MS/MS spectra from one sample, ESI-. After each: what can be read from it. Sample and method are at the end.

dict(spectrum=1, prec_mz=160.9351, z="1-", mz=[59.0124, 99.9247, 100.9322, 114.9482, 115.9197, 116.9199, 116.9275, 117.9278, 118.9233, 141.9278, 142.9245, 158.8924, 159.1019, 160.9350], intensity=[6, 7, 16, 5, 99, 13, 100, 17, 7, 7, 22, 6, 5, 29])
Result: Likely inorganic or metal-containing ion. The spectrum may be mixed. tR 2.2 min. Collision energy 24.

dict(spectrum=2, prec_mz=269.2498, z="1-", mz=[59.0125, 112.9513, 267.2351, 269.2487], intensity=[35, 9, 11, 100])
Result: Tentative composition C17H33O2-. A better scan would help confirm this. The spectrum may be mixed. tR 2.2 min. Collision energy 24.

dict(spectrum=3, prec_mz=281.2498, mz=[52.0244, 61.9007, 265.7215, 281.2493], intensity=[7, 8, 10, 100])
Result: Composition C18H33O2-; not identified further. tR 2.2 min. Collision energy 24.

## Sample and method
Organism: Homo sapiens
Instrument: Thermo Q Exactive Orbitrap
Material: cultured cells
Strain: mobilized peripheral blood CD34+ cells
Sample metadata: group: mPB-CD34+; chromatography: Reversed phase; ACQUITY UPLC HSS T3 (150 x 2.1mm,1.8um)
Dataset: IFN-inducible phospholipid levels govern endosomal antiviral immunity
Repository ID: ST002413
